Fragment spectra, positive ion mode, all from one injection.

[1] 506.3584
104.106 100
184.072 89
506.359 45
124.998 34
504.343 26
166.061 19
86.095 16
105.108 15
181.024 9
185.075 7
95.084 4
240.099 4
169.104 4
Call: A weak lead: LPC O-18:2, C26H52NO6P, [M+H]+. Estimated probability 0.50. It comes off at 6.5 min.

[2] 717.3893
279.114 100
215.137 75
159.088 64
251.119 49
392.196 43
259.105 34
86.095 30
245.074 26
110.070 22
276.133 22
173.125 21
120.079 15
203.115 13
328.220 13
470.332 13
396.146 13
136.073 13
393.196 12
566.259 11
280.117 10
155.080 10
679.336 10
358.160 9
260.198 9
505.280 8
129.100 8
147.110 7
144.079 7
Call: By mass alone: 144.079 C10H10N+, 86.095 C5H12N+. It comes off at 4.3 min.

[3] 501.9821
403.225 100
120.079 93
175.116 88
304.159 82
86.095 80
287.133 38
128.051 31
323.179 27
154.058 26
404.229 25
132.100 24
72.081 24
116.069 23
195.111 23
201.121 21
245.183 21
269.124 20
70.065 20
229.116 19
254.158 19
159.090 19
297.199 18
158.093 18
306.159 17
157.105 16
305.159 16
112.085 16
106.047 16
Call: By mass alone: 116.069 C5H10NO2+, 86.095 C5H12N+, 72.081 C4H10N+. It comes off at 4.2 min.

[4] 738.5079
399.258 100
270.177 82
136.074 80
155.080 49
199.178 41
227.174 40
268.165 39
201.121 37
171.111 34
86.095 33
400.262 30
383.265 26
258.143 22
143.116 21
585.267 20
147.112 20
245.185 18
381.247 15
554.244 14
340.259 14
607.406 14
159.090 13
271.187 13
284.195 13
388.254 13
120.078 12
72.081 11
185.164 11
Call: By mass alone: 159.090 C10H11N2+, 86.095 C5H12N+, 72.081 C4H10N+. It comes off at 4.4 min.

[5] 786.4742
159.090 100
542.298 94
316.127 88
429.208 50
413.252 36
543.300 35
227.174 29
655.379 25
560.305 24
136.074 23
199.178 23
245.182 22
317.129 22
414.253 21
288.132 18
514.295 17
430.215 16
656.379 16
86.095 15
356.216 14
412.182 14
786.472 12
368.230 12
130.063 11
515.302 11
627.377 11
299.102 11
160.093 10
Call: [M+H]+ of C40H63N7O9; a weak lead is CCC(C)C(NC(=O)C(N)CC(C)C)C(=O)NC(CCC(=O)O)C(=O)NC(Cc1c[nH]c2ccccc12)C(=O)NC(CC(C)C)C(=O)NC(CC(C)C)C(=O)O or something close to it. Estimated probability 0.51. It comes off at 4.5 min.

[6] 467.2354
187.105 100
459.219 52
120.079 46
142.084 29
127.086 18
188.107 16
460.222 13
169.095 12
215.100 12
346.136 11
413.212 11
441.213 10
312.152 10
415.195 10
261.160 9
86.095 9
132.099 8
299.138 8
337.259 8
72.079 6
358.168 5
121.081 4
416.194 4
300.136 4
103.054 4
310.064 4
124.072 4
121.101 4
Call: By mass alone: 86.095 C5H12N+, 72.079 C4H10N+. It comes off at 4.4 min.

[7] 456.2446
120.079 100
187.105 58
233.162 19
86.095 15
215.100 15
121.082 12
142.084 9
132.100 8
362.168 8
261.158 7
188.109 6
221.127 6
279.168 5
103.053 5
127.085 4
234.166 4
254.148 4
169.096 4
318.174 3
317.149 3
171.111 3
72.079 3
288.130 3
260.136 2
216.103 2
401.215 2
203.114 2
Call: By mass alone: 86.095 C5H12N+. It comes off at 4.4 min.

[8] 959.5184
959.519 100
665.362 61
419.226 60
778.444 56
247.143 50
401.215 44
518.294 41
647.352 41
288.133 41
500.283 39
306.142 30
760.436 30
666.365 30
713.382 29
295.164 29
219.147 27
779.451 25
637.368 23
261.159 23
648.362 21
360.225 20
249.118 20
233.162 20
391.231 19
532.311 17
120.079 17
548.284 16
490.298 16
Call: Losses from the precursor: C6H12O6 to 779.451. It comes off at 4.4 min.

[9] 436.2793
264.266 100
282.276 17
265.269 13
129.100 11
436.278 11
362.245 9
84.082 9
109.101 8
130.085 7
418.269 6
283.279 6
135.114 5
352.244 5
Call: Best ion formula, uncertain: C21H43NO6P+. Estimated probability 0.67. It comes off at 6.1 min.

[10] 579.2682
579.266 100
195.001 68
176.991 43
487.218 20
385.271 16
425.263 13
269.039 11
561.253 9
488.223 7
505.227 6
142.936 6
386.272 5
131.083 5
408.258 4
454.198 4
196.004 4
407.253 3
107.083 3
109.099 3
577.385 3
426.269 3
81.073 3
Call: Probably LPG 22:6, C28H45O9P, as [M+Na]+. Estimated probability 0.72. It comes off at 6.4 min.

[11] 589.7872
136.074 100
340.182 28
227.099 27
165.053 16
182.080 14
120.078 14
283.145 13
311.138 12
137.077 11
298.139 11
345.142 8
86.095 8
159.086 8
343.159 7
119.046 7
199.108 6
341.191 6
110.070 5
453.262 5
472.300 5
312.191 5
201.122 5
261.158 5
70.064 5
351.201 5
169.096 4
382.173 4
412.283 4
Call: By mass alone: 110.070 C5H8N3+, 86.095 C5H12N+. It comes off at 4.2 min.

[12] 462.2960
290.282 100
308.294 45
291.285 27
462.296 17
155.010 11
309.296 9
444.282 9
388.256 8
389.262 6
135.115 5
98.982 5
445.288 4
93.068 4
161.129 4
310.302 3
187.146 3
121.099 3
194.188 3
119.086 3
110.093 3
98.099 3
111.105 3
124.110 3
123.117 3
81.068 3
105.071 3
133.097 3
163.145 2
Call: Probably LPE O-18:3, C23H44NO6P, as [M+H]+. Estimated probability 0.84. It comes off at 6.4 min.

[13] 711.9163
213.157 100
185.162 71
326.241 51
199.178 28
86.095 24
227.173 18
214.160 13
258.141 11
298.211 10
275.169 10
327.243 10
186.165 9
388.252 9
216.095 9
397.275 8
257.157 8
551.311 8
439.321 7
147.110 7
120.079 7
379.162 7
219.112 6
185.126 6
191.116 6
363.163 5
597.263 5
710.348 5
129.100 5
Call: By mass alone: 147.110 C6H15N2O2+, 86.095 C5H12N+. It comes off at 4.1 min.

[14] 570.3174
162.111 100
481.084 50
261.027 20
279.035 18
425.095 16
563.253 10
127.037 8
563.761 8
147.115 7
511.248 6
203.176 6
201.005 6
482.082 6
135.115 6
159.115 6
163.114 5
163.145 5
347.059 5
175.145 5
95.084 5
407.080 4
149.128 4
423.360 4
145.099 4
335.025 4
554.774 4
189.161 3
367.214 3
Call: By mass alone: 159.115 C12H15+, 147.115 C11H15+, 135.115 C10H15+. It comes off at 5.6 min.

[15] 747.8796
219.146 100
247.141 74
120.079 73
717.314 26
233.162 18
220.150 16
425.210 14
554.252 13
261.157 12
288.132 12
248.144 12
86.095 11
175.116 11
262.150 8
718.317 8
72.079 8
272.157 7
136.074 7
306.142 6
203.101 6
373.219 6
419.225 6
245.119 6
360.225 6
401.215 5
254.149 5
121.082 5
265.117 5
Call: By mass alone: 86.095 C5H12N+, 72.079 C4H10N+. It comes off at 4.1 min.

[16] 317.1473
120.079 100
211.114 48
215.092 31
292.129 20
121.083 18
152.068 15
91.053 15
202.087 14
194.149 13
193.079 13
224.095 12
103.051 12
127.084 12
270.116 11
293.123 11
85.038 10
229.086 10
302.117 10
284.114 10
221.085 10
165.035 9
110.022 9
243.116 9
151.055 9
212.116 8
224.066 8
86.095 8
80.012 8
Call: Best ion formula, uncertain: C17H21N2O4+. It comes off at 4.4 min.

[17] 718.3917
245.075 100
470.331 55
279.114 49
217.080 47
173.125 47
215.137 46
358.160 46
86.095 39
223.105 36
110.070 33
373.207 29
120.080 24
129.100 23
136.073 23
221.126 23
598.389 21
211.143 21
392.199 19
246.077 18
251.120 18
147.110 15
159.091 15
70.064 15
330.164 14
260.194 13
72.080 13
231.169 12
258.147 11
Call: By mass alone: 110.070 C5H8N3+, 86.095 C5H12N+, 70.064 C4H8N+. It comes off at 4.3 min.

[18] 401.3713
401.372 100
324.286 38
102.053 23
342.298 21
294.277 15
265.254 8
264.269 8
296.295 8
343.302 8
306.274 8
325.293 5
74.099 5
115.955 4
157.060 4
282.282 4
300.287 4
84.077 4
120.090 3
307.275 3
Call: Tentative formulas, best first: C23H49N2O3+, score 0.27. Losses from the precursor: C3H9N to 342.298. By mass alone: 102.053 C4H8NO2+. It comes off at 5.9 min.

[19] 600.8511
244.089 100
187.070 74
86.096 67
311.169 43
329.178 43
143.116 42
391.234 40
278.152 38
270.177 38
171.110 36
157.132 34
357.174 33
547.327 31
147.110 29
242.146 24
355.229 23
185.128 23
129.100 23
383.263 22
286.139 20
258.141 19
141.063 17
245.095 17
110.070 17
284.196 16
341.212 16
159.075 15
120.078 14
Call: By mass alone: 157.132 C8H17N2O+, 147.110 C6H15N2O2+, 86.096 C5H12N+. It comes off at 4.4 min.

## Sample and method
Sample origin: Mus musculus
MS platform: maXis
This injection: extract: 50% methanol; sex: female; material: feces; treatment: Salmonella infection; method: C18 reverse phase, positive ESI, Bruker maXis Impact; health: unhealthy (Salmonella infected); time: day 15
Study: SEED - Mouse Fecal Samples
